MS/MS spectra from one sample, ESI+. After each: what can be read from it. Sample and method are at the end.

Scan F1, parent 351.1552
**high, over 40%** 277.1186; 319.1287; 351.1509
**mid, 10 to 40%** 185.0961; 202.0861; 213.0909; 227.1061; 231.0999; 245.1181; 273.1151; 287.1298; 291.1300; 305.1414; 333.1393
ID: Neutral losses: CH4O to 319.1287. No confident formula. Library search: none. It comes off at 4.7 min.

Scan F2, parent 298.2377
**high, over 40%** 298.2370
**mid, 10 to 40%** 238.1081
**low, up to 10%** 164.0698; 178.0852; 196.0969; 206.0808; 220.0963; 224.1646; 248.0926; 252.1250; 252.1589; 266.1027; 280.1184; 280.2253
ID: No confident formula. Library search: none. It comes off at 4.7 min.

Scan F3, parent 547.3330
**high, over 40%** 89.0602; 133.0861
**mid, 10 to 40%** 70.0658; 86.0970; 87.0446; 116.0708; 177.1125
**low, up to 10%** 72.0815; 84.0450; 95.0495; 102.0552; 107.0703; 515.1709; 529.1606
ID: Low-mass fragments fit 133.0861 C6H13O3+, 116.0708 C5H10NO2+, 107.0703 C4H11O3+, 102.0552 C4H8NO2+, 95.0495 C6H7O+, 89.0602 C4H9O2+, 87.0446 C4H7O2+, 86.0970 C5H12N+, 84.0450 C4H6NO+, 70.0658 C4H8N+. Often a marker: 133.0861 (polyethylene glycol unit), 89.0602 (polyethylene glycol unit), 70.0658 (proline immonium); isomers are possible. No confident formula. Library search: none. It comes off at 4.5 min.

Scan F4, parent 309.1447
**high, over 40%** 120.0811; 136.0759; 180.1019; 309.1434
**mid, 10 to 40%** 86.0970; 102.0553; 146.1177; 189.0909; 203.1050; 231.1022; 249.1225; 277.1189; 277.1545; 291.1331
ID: Neutral losses: CH4O to 277.1189, C5H7NO3 to 180.1019. Low-mass fragments fit 146.1177 C7H16NO2+, 136.0759 C8H10NO+, 120.0811 C8H10N+, 102.0553 C4H8NO2+, 86.0970 C5H12N+. Often a marker: 136.0759 (tyrosine immonium), 120.0811 (phenylalanine immonium), 86.0970 (leucine or isoleucine immonium); isomers are possible. No confident formula. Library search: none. It comes off at 4.5 min.

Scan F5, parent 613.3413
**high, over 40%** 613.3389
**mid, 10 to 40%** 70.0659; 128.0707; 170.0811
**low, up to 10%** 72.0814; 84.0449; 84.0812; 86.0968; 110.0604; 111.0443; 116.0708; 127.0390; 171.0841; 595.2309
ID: Low-mass fragments fit 128.0707 C6H10NO2+, 127.0390 C6H7O3+, 116.0708 C5H10NO2+, 111.0443 C6H7O2+, 110.0604 C6H8NO+, 86.0968 C5H12N+, 84.0812 C5H10N+, 84.0449 C4H6NO+, 72.0814 C4H10N+. Often a marker: 86.0968 (leucine or isoleucine immonium), 84.0812 (lysine or pipecolate immonium), 84.0449 (glutamate or glutamine fragment); isomers are possible. No confident formula. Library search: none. It comes off at 4.7 min.

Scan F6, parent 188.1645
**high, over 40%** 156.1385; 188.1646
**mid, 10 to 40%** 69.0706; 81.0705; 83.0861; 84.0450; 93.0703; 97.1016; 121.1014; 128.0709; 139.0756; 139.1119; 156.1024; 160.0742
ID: Likely formula C10H21NO2 ([M+H]+, ion C10H22NO2+). Estimated probability 0.84. It comes off at 4.6 min.
Fragment ions: 188.1646 C10H22NO2+ (precursor) | 156.1385 C9H18NO+ | 139.1119 C9H15O+ | 121.1014 C9H13+ | 97.1016 C7H13+ | 93.0703 C7H9+ | 84.0450 C4H6NO+ | 83.0861 C6H11+ | 81.0705 C6H9+ | 69.0706 C5H9+

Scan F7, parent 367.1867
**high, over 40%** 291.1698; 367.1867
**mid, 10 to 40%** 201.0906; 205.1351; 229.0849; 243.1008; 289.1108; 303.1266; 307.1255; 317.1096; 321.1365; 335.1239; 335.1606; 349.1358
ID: Best ion formula, uncertain: C18H27N2O6+. This spectrum alone may not be enough to confirm it. It comes off at 4.4 min.

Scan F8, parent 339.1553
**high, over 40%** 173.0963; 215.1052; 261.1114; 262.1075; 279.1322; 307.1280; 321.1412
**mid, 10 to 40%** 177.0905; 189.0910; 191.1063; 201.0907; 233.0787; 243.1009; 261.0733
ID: No confident formula. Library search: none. It comes off at 4.5 min.

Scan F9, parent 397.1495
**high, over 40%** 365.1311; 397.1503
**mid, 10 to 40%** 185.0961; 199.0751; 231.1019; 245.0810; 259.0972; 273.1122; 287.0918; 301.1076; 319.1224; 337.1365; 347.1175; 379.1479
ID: Likely formula C19H24O9 ([M+H]+, ion C19H25O9+). Estimated probability 0.83. It comes off at 4.6 min.
Fragment ions: 397.1503 C19H25O9+ (precursor) | 301.1076 C17H17O5+ | 287.0918 C16H15O5+ | 273.1122 C16H17O4+ | 259.0972 C15H15O4+ | 245.0810 C14H13O4+ | 231.1019 C14H15O3+ | 199.0751 C13H11O2+ | 185.0961 C13H13O+

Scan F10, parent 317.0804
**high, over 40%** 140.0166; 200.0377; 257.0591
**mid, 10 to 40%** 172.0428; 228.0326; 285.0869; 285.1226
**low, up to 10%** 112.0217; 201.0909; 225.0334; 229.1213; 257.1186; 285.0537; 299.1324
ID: Likely formula C12H16N2O6S ([M+H]+, ion C12H17N2O6S+). Class: Carboxylic acids and derivatives. Estimated probability 0.88. It comes off at 4.4 min.
Fragment ions: 257.0591 C10H13N2O4S+ | 228.0326 C9H10NO4S+ | 225.0334 C9H9N2O3S+ | 200.0377 C8H10NO3S+ | 172.0428 C7H10NO2S+ | 140.0166 C6H6NOS+ | 112.0217 C5H6NS+

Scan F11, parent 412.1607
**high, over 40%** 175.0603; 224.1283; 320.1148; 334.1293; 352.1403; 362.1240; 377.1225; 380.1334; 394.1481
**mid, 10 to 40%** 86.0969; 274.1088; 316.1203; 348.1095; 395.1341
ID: Best ion formula, uncertain: C19H26NO9+. Estimated probability 0.84. It comes off at 4.6 min.
Fragment ions: 395.1341 C19H23O9+ | 362.1240 C18H20NO7+ | 352.1403 C17H22NO7+ | 348.1095 C17H18NO7+ | 334.1293 C17H20NO6+ | 320.1148 C16H18NO6+ | 274.1088 C15H16NO4+ | 224.1283 C12H18NO3+ | 175.0603 C7H11O5+ | 86.0969 C5H12N+

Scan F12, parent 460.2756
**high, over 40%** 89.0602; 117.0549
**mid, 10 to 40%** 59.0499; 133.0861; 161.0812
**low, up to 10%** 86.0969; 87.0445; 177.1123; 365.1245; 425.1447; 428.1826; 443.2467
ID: Likely COC(=O)COCCOCCOCCOCCOCCOCCOCCOCCO (C19H38O11, [M+NH4]+). Class: Carboxylic acids and derivatives. Estimated probability 0.72. It comes off at 4.7 min.
Fragment ions: 177.1123 C8H17O4+ (*CCOCCOCCOCCO) | 161.0812 C7H13O4+ | 133.0861 C6H13O3+ (*CCOCCOCCO) | 117.0549 C5H9O3+ | 89.0602 C4H9O2+ (*CCOCCO) | 87.0445 C4H7O2+ | 59.0499 C3H7O+
Possible structures for C19H38O11 [M+NH4]+ (probability): COC(=O)COCCOCCOCCOCCOCCOCCOCCOCCO: 72% | O=C(O)CCOCCOCCOCCOCCOCCOCCOCCOCCO: 5% | none of these: 23%

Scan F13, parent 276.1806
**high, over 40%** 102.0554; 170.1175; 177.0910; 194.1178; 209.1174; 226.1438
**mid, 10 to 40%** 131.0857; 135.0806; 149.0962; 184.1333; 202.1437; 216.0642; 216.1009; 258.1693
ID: Likely formula C13H25NO5 ([M+H]+, ion C13H26NO5+). Estimated probability 0.88. It comes off at 4.5 min.
Fragment ions: 226.1438 C12H20NO3+ | 209.1174 C12H17O3+ | 202.1437 C10H20NO3+ | 194.1178 C11H16NO2+ | 184.1333 C10H18NO2+ | 177.0910 C11H13O2+ | 170.1175 C9H16NO2+ | 149.0962 C10H13O+ | 135.0806 C9H11O+ | 131.0857 C10H11+ | 102.0554 C4H8NO2+

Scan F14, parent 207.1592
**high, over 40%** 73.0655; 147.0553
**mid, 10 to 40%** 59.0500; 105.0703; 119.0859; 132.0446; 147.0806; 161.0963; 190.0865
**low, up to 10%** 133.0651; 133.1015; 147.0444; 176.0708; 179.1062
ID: Likely formula C10H22O4 ([M+H]+, ion C10H23O4+). Class: Organooxygen compounds. Estimated probability 0.85. It comes off at 4.6 min.
Fragment ions: 119.0859 C9H11+ | 105.0703 C8H9+ | 73.0655 C4H9O+ | 59.0500 C3H7O+

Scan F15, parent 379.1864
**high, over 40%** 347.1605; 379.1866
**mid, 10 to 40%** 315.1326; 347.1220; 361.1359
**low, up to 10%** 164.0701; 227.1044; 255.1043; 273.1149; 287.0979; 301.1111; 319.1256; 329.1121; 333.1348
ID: Neutral losses: CH4O to 347.1605. Formula candidates: C19H27N2O6+ (35% of fragment height). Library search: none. It comes off at 4.6 min.

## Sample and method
Source given for the study: dissolved organic matter
MS platform: Q Exactive Plus
Preparation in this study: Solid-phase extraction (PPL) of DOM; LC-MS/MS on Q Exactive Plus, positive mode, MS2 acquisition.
Material: dissolved organic matter, PPL extract
Study: NIOZ data for DOM interlaboratory study
Accession: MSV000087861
